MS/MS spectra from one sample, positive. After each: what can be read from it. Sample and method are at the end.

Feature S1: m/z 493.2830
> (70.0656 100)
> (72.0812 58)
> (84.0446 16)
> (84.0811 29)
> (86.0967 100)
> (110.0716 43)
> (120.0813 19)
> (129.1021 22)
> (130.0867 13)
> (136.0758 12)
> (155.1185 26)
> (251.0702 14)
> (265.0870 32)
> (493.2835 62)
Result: Tentative composition C28H37N4O4+. Retention time: 2.6 min.
Structure candidates for C28H36N4O4 [M+H]+, most likely first: 0.21 O=C1C2c3cc(ccc3OC2c2ccc(O)cc2)C2CC(O)=NCCCN1CCCCNCCCN2; 0.79 other
Annotated peaks: m/z 493.2835 C28H37N4O4+ (precursor); m/z 265.0870 C17H13O3+; m/z 251.0702 C16H11O3+; m/z 155.1185 C8H15N2O+; m/z 136.0758 C8H10NO+; m/z 130.0867 C6H12NO2+; m/z 129.1021 C6H13N2O+; m/z 120.0813 C8H10N+; m/z 110.0716 C5H8N3+; m/z 86.0967 C5H12N+; m/z 84.0811 C5H10N+; m/z 84.0446 C4H6NO+; m/z 72.0812 C4H10N+; m/z 70.0656 C4H8N+

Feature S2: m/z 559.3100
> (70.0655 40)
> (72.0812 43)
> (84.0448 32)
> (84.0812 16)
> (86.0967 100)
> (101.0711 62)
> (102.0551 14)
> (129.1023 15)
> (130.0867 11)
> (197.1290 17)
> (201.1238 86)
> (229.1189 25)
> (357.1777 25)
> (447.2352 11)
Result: Likely formula C24H42N6O9 ([M+H]+, ion C24H43N6O9+). Retention time: 2.6 min.
Structure candidates for C24H42N6O9 [M+H]+, most likely first: 0.10 CC(C)CC(NC(=O)C(N)CC(=O)O)C(=O)NC(CCC(N)=O)C(=O)NC(CC(C)C)C(=O)NC(C)C(=O)O (in silico); 0.90 other
Annotated peaks: m/z 357.1777 C15H25N4O6+; m/z 229.1189 C10H17N2O4+; m/z 201.1238 C9H17N2O3+; m/z 197.1290 C10H17N2O2+; m/z 130.0867 C6H12NO2+; m/z 129.1023 C6H13N2O+; m/z 102.0551 C4H8NO2+; m/z 101.0711 C4H9N2O+; m/z 86.0967 C5H12N+; m/z 84.0812 C5H10N+; m/z 84.0448 C4H6NO+; m/z 72.0812 C4H10N+; m/z 70.0655 C4H8N+

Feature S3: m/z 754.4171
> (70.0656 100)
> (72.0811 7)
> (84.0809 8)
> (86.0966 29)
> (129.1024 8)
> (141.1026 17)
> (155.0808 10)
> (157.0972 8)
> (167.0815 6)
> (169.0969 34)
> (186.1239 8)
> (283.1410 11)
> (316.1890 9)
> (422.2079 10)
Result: Fragments with one fitting formula: 157.0972 C7H13N2O2+, 141.1026 C7H13N2O+, 129.1024 C6H13N2O+, 86.0966 C5H12N+, 84.0809 C5H10N+, 72.0811 C4H10N+, 70.0656 C4H8N+. Often a marker: 86.0966 (leucine or isoleucine immonium), 70.0656 (proline immonium); isomers are possible. Retention time: 2.6 min.

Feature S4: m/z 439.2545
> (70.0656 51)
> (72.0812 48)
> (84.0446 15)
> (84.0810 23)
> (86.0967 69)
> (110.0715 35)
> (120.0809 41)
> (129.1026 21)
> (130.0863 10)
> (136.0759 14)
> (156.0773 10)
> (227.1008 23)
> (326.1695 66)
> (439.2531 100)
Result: Tentative composition C19H36N4NaO6+. This ion alone may not settle the call. Retention time: 2.6 min.
Annotated peaks: m/z 439.2531 C19H36N4NaO6+ (precursor); m/z 326.1695 C13H25N3NaO5+; m/z 227.1008 C8H16N2NaO4+; m/z 156.0773 C6H10N3O2+; m/z 136.0759 C8H10NO+; m/z 130.0863 C6H12NO2+; m/z 129.1026 C6H13N2O+; m/z 120.0809 C8H10N+; m/z 110.0715 C5H8N3+; m/z 86.0967 C5H12N+; m/z 84.0810 C5H10N+; m/z 84.0446 C4H6NO+; m/z 72.0812 C4H10N+; m/z 70.0656 C4H8N+

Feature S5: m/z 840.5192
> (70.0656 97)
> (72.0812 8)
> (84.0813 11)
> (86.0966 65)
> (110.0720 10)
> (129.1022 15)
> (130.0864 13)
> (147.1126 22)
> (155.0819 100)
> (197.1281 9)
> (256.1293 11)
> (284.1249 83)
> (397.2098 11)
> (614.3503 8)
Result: Likely formula C39H69N9O11 ([M+H]+, ion C39H70N9O11+). Retention time: 2.7 min.
Annotated peaks: m/z 256.1293 C11H18N3O4+; m/z 197.1281 C10H17N2O2+; m/z 155.0819 C7H11N2O2+; m/z 147.1126 C6H15N2O2+; m/z 130.0864 C6H12NO2+; m/z 129.1022 C6H13N2O+; m/z 110.0720 C5H8N3+; m/z 86.0966 C5H12N+; m/z 84.0813 C5H10N+; m/z 72.0812 C4H10N+; m/z 70.0656 C4H8N+

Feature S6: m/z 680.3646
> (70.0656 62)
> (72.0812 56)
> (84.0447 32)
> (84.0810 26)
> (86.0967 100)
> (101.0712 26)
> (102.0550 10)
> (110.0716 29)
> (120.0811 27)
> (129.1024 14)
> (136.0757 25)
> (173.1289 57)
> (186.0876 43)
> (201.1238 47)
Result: Tentative composition C31H50N7O10+. Retention time: 2.7 min.
Annotated peaks: m/z 201.1238 C9H17N2O3+; m/z 186.0876 C7H12N3O3+; m/z 173.1289 C8H17N2O2+; m/z 136.0757 C8H10NO+; m/z 129.1024 C6H13N2O+; m/z 120.0811 C8H10N+; m/z 110.0716 C5H8N3+; m/z 102.0550 C4H8NO2+; m/z 101.0712 C4H9N2O+; m/z 86.0967 C5H12N+; m/z 84.0810 C5H10N+; m/z 84.0447 C4H6NO+; m/z 72.0812 C4H10N+; m/z 70.0656 C4H8N+

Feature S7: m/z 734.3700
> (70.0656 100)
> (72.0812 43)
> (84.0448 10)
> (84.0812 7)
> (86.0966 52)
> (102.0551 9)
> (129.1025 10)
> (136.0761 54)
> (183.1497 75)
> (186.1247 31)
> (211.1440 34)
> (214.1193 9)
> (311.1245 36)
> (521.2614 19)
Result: Likely formula C34H51N7O11 ([M+H]+, ion C34H52N7O11+). Retention time: 2.7 min.
Annotated peaks: m/z 521.2614 C25H37N4O8+; m/z 214.1193 C9H16N3O3+; m/z 211.1440 C11H19N2O2+; m/z 186.1247 C8H16N3O2+; m/z 183.1497 C10H19N2O+; m/z 136.0761 C8H10NO+; m/z 129.1025 C6H13N2O+; m/z 102.0551 C4H8NO2+; m/z 86.0966 C5H12N+; m/z 84.0812 C5H10N+; m/z 84.0448 C4H6NO+; m/z 72.0812 C4H10N+; m/z 70.0656 C4H8N+

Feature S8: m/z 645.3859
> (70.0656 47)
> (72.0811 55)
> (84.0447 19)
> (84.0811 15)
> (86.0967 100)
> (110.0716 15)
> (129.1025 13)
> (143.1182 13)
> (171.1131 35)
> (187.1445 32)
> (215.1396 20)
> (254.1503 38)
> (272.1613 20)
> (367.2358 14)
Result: Tentative formulas, best first: C34H53N4O8+ 0.09. Fragments with one fitting formula: 171.1131 C8H15N2O2+, 143.1182 C7H15N2O+, 129.1025 C6H13N2O+, 110.0716 C5H8N3+, 86.0967 C5H12N+, 84.0811 C5H10N+, 84.0447 C4H6NO+, 72.0811 C4H10N+, 70.0656 C4H8N+. Often a marker: 86.0967 (leucine or isoleucine immonium), 84.0811 (lysine or pipecolate immonium), 84.0447 (glutamate or glutamine fragment); isomers are possible. Retention time: 2.7 min.

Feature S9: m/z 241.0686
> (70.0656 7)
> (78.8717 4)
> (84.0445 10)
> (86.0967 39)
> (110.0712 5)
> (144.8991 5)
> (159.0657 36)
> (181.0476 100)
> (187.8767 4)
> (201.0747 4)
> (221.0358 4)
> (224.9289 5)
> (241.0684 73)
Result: Precursor loses C2H4O2 to 181.0476. Fragments with one fitting formula: 159.0657 C7H11O4+, 110.0712 C5H8N3+, 84.0445 C4H6NO+, 70.0656 C4H8N+. Retention time: 2.7 min.

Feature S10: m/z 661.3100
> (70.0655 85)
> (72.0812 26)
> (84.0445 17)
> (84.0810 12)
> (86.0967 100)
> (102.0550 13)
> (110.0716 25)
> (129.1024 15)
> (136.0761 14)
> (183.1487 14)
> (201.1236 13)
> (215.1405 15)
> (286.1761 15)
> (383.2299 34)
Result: Fragments with one fitting formula: 136.0761 C8H10NO+, 129.1024 C6H13N2O+, 110.0716 C5H8N3+, 102.0550 C4H8NO2+, 86.0967 C5H12N+, 84.0810 C5H10N+, 84.0445 C4H6NO+, 72.0812 C4H10N+, 70.0655 C4H8N+. Often a marker: 110.0716 (histidine immonium), 86.0967 (leucine or isoleucine immonium), 84.0445 (glutamate or glutamine fragment); isomers are possible. Retention time: 2.7 min.

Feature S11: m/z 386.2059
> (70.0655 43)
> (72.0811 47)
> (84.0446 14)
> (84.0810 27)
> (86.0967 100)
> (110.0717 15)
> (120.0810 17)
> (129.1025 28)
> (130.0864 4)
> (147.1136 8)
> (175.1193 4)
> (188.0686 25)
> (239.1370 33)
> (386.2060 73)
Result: Likely formula C19H29N3O4 ([M+Na]+, ion C19H29N3NaO4+). Retention time: 2.7 min.
Structure candidates for C19H29N3O4 [M+Na]+, most likely first: 0.48 Val-Val-Phe, CC(C)C(N)C(=O)NC(C(=O)NC(Cc1ccccc1)C(=O)O)C(C)C; 0.52 other
Annotated peaks: m/z 386.2060 C19H29N3NaO4+ (precursor); m/z 239.1370 C10H20N2NaO3+; m/z 188.0686 C9H11NNaO2+; m/z 147.1136 C6H15N2O2+; m/z 130.0864 C6H12NO2+; m/z 129.1025 C6H13N2O+; m/z 120.0810 C8H10N+; m/z 110.0717 C5H8N3+; m/z 86.0967 C5H12N+; m/z 84.0810 C5H10N+; m/z 84.0446 C4H6NO+; m/z 72.0811 C4H10N+; m/z 70.0655 C4H8N+

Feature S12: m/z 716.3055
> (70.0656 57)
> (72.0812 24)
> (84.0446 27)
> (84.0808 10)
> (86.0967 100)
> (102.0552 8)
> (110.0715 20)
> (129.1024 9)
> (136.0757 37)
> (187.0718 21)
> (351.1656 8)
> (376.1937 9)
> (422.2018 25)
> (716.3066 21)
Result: Likely formula C31H47N7O9S ([M+Na]+, ion C31H47N7NaO9S+). This ion alone may not settle the call. Retention time: 2.7 min.
Annotated peaks: m/z 716.3066 C31H47N7NaO9S+ (precursor); m/z 187.0718 C7H11N2O4+; m/z 136.0757 C8H10NO+; m/z 129.1024 C6H13N2O+; m/z 110.0715 C5H8N3+; m/z 102.0552 C4H8NO2+; m/z 86.0967 C5H12N+; m/z 84.0808 C5H10N+; m/z 84.0446 C4H6NO+; m/z 72.0812 C4H10N+; m/z 70.0656 C4H8N+

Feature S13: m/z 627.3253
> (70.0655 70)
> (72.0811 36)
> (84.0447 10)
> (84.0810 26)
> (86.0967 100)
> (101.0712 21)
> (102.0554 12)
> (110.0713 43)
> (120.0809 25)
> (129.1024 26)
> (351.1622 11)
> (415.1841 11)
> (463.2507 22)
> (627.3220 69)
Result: Fragments with one fitting formula: 129.1024 C6H13N2O+, 120.0809 C8H10N+, 110.0713 C5H8N3+, 102.0554 C4H8NO2+, 101.0712 C4H9N2O+, 86.0967 C5H12N+, 84.0810 C5H10N+, 84.0447 C4H6NO+, 72.0811 C4H10N+, 70.0655 C4H8N+. Often a marker: 120.0809 (phenylalanine immonium), 110.0713 (histidine immonium), 86.0967 (leucine or isoleucine immonium); isomers are possible. Retention time: 2.7 min.

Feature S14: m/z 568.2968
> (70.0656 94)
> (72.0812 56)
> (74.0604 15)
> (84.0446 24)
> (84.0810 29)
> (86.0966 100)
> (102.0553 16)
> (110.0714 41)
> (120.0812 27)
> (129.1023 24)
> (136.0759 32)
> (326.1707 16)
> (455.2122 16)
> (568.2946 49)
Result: Tentative composition C26H42N5O9+. This ion alone may not settle the call. Retention time: 2.7 min.
Annotated peaks: m/z 568.2946 C26H42N5O9+ (precursor); m/z 326.1707 C15H24N3O5+; m/z 136.0759 C8H10NO+; m/z 129.1023 C6H13N2O+; m/z 120.0812 C8H10N+; m/z 110.0714 C5H8N3+; m/z 102.0553 C4H8NO2+; m/z 86.0966 C5H12N+; m/z 84.0810 C5H10N+; m/z 84.0446 C4H6NO+; m/z 74.0604 C3H8NO+; m/z 72.0812 C4H10N+; m/z 70.0656 C4H8N+

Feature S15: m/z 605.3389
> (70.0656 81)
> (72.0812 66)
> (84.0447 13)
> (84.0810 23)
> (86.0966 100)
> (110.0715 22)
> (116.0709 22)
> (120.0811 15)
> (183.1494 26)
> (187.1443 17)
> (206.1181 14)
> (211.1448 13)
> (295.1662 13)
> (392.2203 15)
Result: Likely formula C27H48N4O11 ([M+H]+, ion C27H49N4O11+). A better scan would help confirm this. Retention time: 2.8 min.
Annotated peaks: m/z 392.2203 C22H32O6+•; m/z 295.1662 C15H23N2O4+; m/z 211.1448 C11H19N2O2+; m/z 206.1181 C12H16NO2+; m/z 187.1443 C9H19N2O2+; m/z 183.1494 C10H19N2O+; m/z 120.0811 C8H10N+; m/z 116.0709 C5H10NO2+; m/z 110.0715 C5H8N3+; m/z 86.0966 C5H12N+; m/z 84.0810 C5H10N+; m/z 84.0447 C4H6NO+; m/z 72.0812 C4H10N+; m/z 70.0656 C4H8N+

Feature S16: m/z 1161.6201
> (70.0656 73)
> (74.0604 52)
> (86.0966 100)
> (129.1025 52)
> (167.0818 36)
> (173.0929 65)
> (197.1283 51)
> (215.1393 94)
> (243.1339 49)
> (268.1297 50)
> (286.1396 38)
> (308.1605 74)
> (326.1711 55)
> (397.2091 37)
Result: Tentative composition C50H89N12O17S+. Retention time: 2.8 min.
Annotated peaks: m/z 286.1396 C12H20N3O5+; m/z 243.1339 C11H19N2O4+; m/z 215.1393 C10H19N2O3+; m/z 197.1283 C10H17N2O2+; m/z 173.0929 C7H13N2O3+; m/z 129.1025 C6H13N2O+; m/z 86.0966 C5H12N+; m/z 74.0604 C3H8NO+; m/z 70.0656 C4H8N+

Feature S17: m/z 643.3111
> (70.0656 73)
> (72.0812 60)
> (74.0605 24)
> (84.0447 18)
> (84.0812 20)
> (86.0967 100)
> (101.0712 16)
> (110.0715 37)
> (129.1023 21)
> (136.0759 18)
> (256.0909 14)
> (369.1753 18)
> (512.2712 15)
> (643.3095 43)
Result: Fragments with one fitting formula: 136.0759 C8H10NO+, 129.1023 C6H13N2O+, 110.0715 C5H8N3+, 101.0712 C4H9N2O+, 86.0967 C5H12N+, 84.0812 C5H10N+, 84.0447 C4H6NO+, 74.0605 C3H8NO+, 72.0812 C4H10N+, 70.0656 C4H8N+. Often a marker: 136.0759 (tyrosine immonium), 110.0715 (histidine immonium), 86.0967 (leucine or isoleucine immonium); isomers are possible. Retention time: 2.8 min.

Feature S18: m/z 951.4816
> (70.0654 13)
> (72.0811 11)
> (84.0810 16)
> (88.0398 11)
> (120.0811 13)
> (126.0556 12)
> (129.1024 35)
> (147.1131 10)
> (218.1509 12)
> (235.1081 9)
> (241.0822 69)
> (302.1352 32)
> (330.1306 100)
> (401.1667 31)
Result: Fragments with one fitting formula: 147.1131 C6H15N2O2+, 129.1024 C6H13N2O+, 126.0556 C6H8NO2+, 120.0811 C8H10N+, 88.0398 C3H6NO2+, 84.0810 C5H10N+, 72.0811 C4H10N+, 70.0654 C4H8N+. Often a marker: 84.0810 (lysine or pipecolate immonium); isomers are possible. Retention time: 2.8 min.

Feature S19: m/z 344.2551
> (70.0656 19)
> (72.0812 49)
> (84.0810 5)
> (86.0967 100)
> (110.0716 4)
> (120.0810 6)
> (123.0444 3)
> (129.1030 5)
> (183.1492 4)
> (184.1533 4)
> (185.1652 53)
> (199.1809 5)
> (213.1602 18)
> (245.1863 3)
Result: [M+H]+ of C17H33N3O4; a weak lead is Val-Leu-Ile, CCC(C)C(NC(=O)C(CC(C)C)NC(=O)C(N)C(C)C)C(=O)O or something close to it. Class: Polypeptides. Retention time: 2.8 min.
Structure candidates for C17H33N3O4 [M+H]+, most likely first: 0.06 Val-Ile-Ile, CCC(C)C(NC(=O)C(NC(=O)C(N)C(C)C)C(C)CC)C(=O)O; 0.04 Val-Ile-Leu, CCC(C)C(NC(=O)C(N)C(C)C)C(=O)NC(CC(C)C)C(=O)O; 0.03 Val-Leu-Ile, CCC(C)C(NC(=O)C(CC(C)C)NC(=O)C(N)C(C)C)C(=O)O; 0.87 other
Annotated peaks: m/z 213.1602 C11H21N2O2+; m/z 199.1809 C11H23N2O+; m/z 185.1652 C10H21N2O+; m/z 129.1030 C6H13N2O+; m/z 120.0810 C8H10N+; m/z 86.0967 C5H12N+; m/z 84.0810 C5H10N+; m/z 72.0812 C4H10N+; m/z 70.0656 C4H8N+

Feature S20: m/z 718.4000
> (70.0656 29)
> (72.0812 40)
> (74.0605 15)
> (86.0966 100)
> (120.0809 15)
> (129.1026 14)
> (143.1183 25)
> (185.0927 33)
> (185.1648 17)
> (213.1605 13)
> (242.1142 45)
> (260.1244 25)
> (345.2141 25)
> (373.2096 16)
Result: Tentative composition C31H56N7O12+. Retention time: 2.8 min.
Annotated peaks: m/z 373.2096 C16H29N4O6+; m/z 345.2141 C15H29N4O5+; m/z 260.1244 C10H18N3O5+; m/z 242.1142 C10H16N3O4+; m/z 213.1605 C11H21N2O2+; m/z 185.1648 C10H21N2O+; m/z 185.0927 C8H13N2O3+; m/z 143.1183 C7H15N2O+; m/z 129.1026 C6H13N2O+; m/z 120.0809 C8H10N+; m/z 86.0966 C5H12N+; m/z 74.0605 C3H8NO+; m/z 72.0812 C4H10N+; m/z 70.0656 C4H8N+

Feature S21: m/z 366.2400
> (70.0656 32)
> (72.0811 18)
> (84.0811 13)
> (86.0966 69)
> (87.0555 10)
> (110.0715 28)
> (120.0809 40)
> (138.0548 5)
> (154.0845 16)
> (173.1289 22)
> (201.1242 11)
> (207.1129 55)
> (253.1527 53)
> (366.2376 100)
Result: Fragments with one fitting formula: 173.1289 C8H17N2O2+, 120.0809 C8H10N+, 110.0715 C5H8N3+, 87.0555 C3H7N2O+, 86.0966 C5H12N+, 84.0811 C5H10N+, 72.0811 C4H10N+, 70.0656 C4H8N+. Often a marker: 120.0809 (phenylalanine immonium), 110.0715 (histidine immonium), 86.0966 (leucine or isoleucine immonium); isomers are possible. Retention time: 2.9 min.

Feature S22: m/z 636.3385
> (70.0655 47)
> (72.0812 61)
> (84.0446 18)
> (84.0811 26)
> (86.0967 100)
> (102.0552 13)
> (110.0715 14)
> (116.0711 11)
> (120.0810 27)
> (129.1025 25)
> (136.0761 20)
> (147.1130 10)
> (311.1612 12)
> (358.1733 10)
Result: Tentative composition C29H46N7O9+. Retention time: 2.9 min.
Annotated peaks: m/z 358.1733 C14H24N5O6+; m/z 147.1130 C6H15N2O2+; m/z 136.0761 C8H10NO+; m/z 129.1025 C6H13N2O+; m/z 120.0810 C8H10N+; m/z 116.0711 C5H10NO2+; m/z 110.0715 C5H8N3+; m/z 102.0552 C4H8NO2+; m/z 86.0967 C5H12N+; m/z 84.0811 C5H10N+; m/z 84.0446 C4H6NO+; m/z 72.0812 C4H10N+; m/z 70.0655 C4H8N+

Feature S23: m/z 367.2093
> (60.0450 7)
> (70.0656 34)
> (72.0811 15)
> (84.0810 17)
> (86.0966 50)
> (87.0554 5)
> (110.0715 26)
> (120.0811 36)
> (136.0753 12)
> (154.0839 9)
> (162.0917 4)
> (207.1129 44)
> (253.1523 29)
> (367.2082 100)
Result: Fragments with one fitting formula: 120.0811 C8H10N+, 110.0715 C5H8N3+, 87.0554 C3H7N2O+, 86.0966 C5H12N+, 84.0810 C5H10N+, 72.0811 C4H10N+, 70.0656 C4H8N+, 60.0450 C2H6NO+. Often a marker: 120.0811 (phenylalanine immonium), 110.0715 (histidine immonium), 86.0966 (leucine or isoleucine immonium); isomers are possible. Retention time: 2.9 min.

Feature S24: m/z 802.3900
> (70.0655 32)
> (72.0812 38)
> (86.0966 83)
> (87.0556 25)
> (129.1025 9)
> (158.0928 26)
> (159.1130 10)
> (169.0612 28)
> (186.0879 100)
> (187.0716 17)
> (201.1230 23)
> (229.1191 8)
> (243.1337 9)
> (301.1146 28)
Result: Tentative composition C33H56N9O14+. Retention time: 2.9 min.
Annotated peaks: m/z 243.1337 C11H19N2O4+; m/z 201.1230 C9H17N2O3+; m/z 187.0716 C7H11N2O4+; m/z 186.0879 C7H12N3O3+; m/z 169.0612 C7H9N2O3+; m/z 159.1130 C7H15N2O2+; m/z 158.0928 C6H12N3O2+; m/z 129.1025 C6H13N2O+; m/z 87.0556 C3H7N2O+; m/z 86.0966 C5H12N+; m/z 72.0812 C4H10N+; m/z 70.0655 C4H8N+

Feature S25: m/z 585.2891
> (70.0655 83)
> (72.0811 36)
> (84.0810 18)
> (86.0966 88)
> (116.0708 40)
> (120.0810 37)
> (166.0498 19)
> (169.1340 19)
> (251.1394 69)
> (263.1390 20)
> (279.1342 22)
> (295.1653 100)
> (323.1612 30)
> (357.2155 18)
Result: Tentative composition C25H41N6O10+. This ion alone may not settle the call. Retention time: 2.9 min.
Annotated peaks: m/z 323.1612 C16H23N2O5+; m/z 295.1653 C15H23N2O4+; m/z 279.1342 C14H19N2O4+; m/z 263.1390 C14H19N2O3+; m/z 251.1394 C13H19N2O3+; m/z 169.1340 C9H17N2O+; m/z 166.0498 C8H8NO3+; m/z 120.0810 C8H10N+; m/z 116.0708 C5H10NO2+; m/z 86.0966 C5H12N+; m/z 84.0810 C5H10N+; m/z 72.0811 C4H10N+; m/z 70.0655 C4H8N+

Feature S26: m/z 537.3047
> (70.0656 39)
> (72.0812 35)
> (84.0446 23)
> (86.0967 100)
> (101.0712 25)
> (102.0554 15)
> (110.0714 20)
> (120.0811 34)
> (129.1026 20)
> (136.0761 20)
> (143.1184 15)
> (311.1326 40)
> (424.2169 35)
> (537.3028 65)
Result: Fragments with one fitting formula: 143.1184 C7H15N2O+, 136.0761 C8H10NO+, 129.1026 C6H13N2O+, 120.0811 C8H10N+, 110.0714 C5H8N3+, 102.0554 C4H8NO2+, 101.0712 C4H9N2O+, 86.0967 C5H12N+, 84.0446 C4H6NO+, 72.0812 C4H10N+, 70.0656 C4H8N+. Often a marker: 136.0761 (tyrosine immonium), 120.0811 (phenylalanine immonium), 110.0714 (histidine immonium); isomers are possible. Retention time: 2.9 min.

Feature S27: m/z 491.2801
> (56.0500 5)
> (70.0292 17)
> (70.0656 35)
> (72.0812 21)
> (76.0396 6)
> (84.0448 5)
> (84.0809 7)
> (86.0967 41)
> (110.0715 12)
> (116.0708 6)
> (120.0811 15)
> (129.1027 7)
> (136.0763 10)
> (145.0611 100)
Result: Tentative formulas, best first: C24H39N6O3S+ 0.12. Fragments with one fitting formula: 145.0611 C5H9N2O3+, 136.0763 C8H10NO+, 129.1027 C6H13N2O+, 120.0811 C8H10N+, 116.0708 C5H10NO2+, 110.0715 C5H8N3+, 86.0967 C5H12N+, 84.0809 C5H10N+, 84.0448 C4H6NO+, 76.0396 C2H6NO2+, 72.0812 C4H10N+, 70.0656 C4H8N+, 70.0292 C3H4NO+, 56.0500 C3H6N+. Often a marker: 120.0811 (phenylalanine immonium), 86.0967 (leucine or isoleucine immonium), 70.0656 (proline immonium); isomers are possible. Retention time: 3.0 min.

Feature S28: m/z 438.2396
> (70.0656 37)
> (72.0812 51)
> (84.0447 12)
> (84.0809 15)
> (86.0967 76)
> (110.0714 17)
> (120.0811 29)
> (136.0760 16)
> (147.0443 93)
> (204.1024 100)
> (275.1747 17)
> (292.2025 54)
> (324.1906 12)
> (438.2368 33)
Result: [M+H]+ of C25H31N3O4; best candidate, uncertain: Dicoumaroyl Spermidine, O=C(C=Cc1ccc(O)cc1)NCCCCNCCCNC(=O)C=Cc1ccc(O)cc1. Retention time: 3.0 min.
Structure candidates for C25H31N3O4 [M+H]+, most likely first: 0.66 Dicoumaroyl Spermidine, O=C(C=Cc1ccc(O)cc1)NCCCCNCCCNC(=O)C=Cc1ccc(O)cc1; 0.05 O=C1CC(c2ccc(O)cc2)NCCCN(C(=O)C=Cc2ccc(O)cc2)CCCCN1; 0.03 NCCCNCCCCN(C(=O)C=Cc1ccc(O)cc1)C(=O)C=Cc1ccc(O)cc1; 0.26 other
Annotated peaks: m/z 438.2368 C25H32N3O4+ (precursor); m/z 292.2025 C16H26N3O2+; m/z 204.1024 C12H14NO2+; m/z 147.0443 C9H7O2+; m/z 136.0760 C8H10NO+; m/z 120.0811 C8H10N+; m/z 110.0714 C5H8N3+; m/z 86.0967 C5H12N+; m/z 84.0809 C5H10N+; m/z 84.0447 C4H6NO+; m/z 72.0812 C4H10N+; m/z 70.0656 C4H8N+

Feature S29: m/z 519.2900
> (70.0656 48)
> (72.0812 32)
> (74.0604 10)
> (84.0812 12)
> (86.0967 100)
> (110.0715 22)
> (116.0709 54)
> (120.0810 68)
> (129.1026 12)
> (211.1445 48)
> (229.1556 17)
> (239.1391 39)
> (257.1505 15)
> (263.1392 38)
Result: Tentative composition C23H40N6NaO6+. This ion alone may not settle the call. Retention time: 3.0 min.
Annotated peaks: m/z 263.1392 C14H19N2O3+; m/z 239.1391 C12H19N2O3+; m/z 229.1556 C11H21N2O3+; m/z 211.1445 C11H19N2O2+; m/z 129.1026 C6H13N2O+; m/z 120.0810 C8H10N+; m/z 116.0709 C5H10NO2+; m/z 110.0715 C5H8N3+; m/z 86.0967 C5H12N+; m/z 84.0812 C5H10N+; m/z 74.0604 C3H8NO+; m/z 72.0812 C4H10N+; m/z 70.0656 C4H8N+

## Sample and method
Organism: Mus musculus
Acquired on: Q Exactive
Method: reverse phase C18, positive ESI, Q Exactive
Material: caecum
Extract: methanol-water (1:1)
Dataset: ABX 3D Mouse Plates 1-16
MassIVE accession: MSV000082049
